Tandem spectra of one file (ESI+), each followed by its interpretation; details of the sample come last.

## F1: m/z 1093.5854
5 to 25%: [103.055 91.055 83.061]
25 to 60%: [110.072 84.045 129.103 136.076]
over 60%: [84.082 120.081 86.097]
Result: Fragments with one fitting formula: 120.081 C8H10N+, 110.072 C5H8N3+, 103.055 C8H7+, 91.055 C7H7+, 86.097 C5H12N+, 84.082 C5H10N+, 84.045 C4H6NO+, 83.061 C4H7N2+. Often a marker: 120.081 (phenylalanine immonium), 110.072 (histidine immonium), 91.055 (benzyl or tropylium); isomers are possible. No formula scored well. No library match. Retention 6.0 min.

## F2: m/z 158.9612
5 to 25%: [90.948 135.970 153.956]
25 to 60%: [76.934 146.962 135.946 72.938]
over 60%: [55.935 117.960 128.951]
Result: Reads as inorganic or metal-containing ion. (p = 0.80). Retention 6.0 min.

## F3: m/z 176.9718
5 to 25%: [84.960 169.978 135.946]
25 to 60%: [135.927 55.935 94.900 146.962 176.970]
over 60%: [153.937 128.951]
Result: Reads as inorganic or metal-containing ion. (p = 0.80). Retention 6.0 min.

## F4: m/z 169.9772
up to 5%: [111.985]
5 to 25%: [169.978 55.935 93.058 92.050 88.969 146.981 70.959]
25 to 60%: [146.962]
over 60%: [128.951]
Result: Reads as inorganic or metal-containing ion. (p = 0.80). Retention 6.0 min.

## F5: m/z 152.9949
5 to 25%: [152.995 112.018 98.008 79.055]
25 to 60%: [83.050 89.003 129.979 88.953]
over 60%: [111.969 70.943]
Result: Reads as inorganic or metal-containing ion. A better scan would help confirm this. (p = 0.78). Retention 6.0 min.

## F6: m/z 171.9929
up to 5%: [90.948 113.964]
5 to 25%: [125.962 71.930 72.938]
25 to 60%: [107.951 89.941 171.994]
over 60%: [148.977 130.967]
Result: Reads as inorganic or metal-containing ion. (p = 0.80). Retention 6.0 min.

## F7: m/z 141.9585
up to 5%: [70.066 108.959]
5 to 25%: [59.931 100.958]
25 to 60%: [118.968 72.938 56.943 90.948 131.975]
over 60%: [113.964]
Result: Reads as inorganic or metal-containing ion. (p = 0.80). Retention 6.0 min.

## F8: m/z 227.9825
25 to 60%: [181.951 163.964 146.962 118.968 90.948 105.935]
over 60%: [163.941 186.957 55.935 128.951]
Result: Reads as inorganic or metal-containing ion. (p = 0.80). Retention 6.0 min.

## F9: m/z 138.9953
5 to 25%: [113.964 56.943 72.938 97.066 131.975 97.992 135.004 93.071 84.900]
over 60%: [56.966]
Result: Reads as inorganic or metal-containing ion. (p = 0.80). Retention 6.0 min.

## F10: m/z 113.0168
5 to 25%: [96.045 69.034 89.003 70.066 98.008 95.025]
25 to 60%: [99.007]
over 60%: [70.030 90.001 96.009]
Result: No formula scored well. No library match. Retention 6.0 min.

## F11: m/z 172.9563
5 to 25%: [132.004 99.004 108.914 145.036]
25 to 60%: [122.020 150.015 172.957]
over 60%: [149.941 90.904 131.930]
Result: Reads as inorganic or metal-containing ion. (p = 0.80). Retention 6.0 min.

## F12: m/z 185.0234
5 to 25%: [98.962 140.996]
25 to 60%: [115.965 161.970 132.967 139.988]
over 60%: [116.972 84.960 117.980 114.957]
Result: Reads as inorganic or metal-containing ion. (p = 0.80). Retention 6.0 min.

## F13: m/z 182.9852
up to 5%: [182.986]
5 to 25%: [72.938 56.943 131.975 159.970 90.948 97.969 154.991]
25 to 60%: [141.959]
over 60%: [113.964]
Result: Reads as inorganic or metal-containing ion. (p = 0.80). Retention 6.1 min.

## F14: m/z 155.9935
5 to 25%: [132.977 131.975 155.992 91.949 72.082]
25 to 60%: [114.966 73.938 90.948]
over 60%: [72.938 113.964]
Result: Reads as inorganic or metal-containing ion. (p = 0.80). Retention 6.1 min.

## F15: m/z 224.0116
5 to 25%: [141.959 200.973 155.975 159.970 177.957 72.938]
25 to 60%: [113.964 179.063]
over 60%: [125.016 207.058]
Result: Reads as inorganic or metal-containing ion. (p = 0.80). Retention 6.1 min.

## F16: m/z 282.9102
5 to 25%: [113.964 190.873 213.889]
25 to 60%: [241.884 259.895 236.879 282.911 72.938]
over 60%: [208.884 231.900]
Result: Reads as inorganic or metal-containing ion. (p = 0.80). Retention 6.1 min.

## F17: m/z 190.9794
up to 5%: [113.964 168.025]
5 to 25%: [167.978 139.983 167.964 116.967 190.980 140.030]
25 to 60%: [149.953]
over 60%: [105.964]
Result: Reads as inorganic or metal-containing ion. (p = 0.80). Retention 6.1 min.

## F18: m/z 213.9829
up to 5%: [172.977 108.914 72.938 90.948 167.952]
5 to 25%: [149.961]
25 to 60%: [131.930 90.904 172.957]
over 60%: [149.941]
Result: Reads as inorganic or metal-containing ion. (p = 0.80). Retention 6.1 min.

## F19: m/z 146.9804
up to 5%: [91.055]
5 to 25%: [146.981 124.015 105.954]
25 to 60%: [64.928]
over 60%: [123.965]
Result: Reads as inorganic or metal-containing ion. (p = 0.80). Retention 6.1 min.

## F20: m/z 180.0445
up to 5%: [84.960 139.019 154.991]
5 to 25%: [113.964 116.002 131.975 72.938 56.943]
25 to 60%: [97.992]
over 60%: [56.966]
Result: Likely calcium adduct ion: CaC6H10N3O+. (p = 0.94). Retention 6.2 min.

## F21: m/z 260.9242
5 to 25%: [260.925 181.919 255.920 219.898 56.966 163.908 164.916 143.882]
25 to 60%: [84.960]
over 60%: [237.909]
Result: Reads as inorganic or metal-containing ion. (p = 0.80). Retention 6.2 min.

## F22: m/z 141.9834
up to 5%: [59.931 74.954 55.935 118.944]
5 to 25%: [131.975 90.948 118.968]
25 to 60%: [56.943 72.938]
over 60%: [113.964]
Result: Reads as inorganic or metal-containing ion. (p = 0.80). Retention 6.2 min.

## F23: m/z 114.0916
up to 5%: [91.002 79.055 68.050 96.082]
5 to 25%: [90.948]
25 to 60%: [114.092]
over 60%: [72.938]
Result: Tentative composition C6H12NO+. Some main peaks are unassigned, so the spectrum may be mixed. Retention 6.2 min.

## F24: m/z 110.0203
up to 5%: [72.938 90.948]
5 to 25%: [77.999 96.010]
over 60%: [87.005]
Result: Likely magnesium adduct ion: MgC2H4N3O+. A better scan would help confirm this. (p = 0.90). Retention 6.2 min.

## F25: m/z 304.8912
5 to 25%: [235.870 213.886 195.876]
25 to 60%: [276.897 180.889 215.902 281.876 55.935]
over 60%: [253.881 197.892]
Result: Reads as inorganic or metal-containing ion. (p = 0.80). Retention 6.3 min.

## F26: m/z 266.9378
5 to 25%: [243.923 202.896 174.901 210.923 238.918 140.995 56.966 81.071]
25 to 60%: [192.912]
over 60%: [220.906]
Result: Reads as inorganic or metal-containing ion. (p = 0.80). Retention 6.3 min.

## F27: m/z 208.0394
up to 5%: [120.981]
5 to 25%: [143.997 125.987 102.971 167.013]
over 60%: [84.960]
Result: Likely calcium adduct ion: CaC7H10N3O2+. (p = 0.80). Retention 6.3 min.

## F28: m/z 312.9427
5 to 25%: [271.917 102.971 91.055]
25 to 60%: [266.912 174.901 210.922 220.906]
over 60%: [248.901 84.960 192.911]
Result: Reads as inorganic or metal-containing ion. (p = 0.80). Retention 6.3 min.

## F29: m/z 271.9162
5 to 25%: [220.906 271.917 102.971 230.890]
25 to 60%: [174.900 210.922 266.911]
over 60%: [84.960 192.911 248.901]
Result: Reads as inorganic or metal-containing ion. (p = 0.80). Retention 6.3 min.

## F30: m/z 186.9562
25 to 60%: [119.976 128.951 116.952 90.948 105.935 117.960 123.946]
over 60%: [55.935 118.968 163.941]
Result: Reads as inorganic or metal-containing ion. (p = 0.80). Retention 6.3 min.

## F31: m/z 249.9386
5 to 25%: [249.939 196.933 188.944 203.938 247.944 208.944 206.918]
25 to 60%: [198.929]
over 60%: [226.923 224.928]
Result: Reads as inorganic or metal-containing ion. (p = 0.80). Retention 6.3 min.

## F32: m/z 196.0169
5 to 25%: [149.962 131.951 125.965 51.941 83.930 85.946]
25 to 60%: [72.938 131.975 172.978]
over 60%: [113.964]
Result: Reads as inorganic or metal-containing ion. (p = 0.80). Retention 6.3 min.

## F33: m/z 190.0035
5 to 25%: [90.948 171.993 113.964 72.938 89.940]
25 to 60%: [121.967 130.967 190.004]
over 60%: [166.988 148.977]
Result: Reads as inorganic or metal-containing ion. (p = 0.80). Retention 6.3 min.

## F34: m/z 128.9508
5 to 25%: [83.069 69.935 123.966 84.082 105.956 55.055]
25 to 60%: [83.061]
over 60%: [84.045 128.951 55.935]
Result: No formula scored well. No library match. Retention 6.3 min.

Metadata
Sample origin: Mus musculus
Instrument: Q Exactive Plus
This injection: method: C8 reverse phase, positive polarity, ddMS2, Q Exactive Plus; treatment: influenza A virus infection; extract: methanol-water then dichloromethane-methanol; material: lung tissue; health: influenza
Project: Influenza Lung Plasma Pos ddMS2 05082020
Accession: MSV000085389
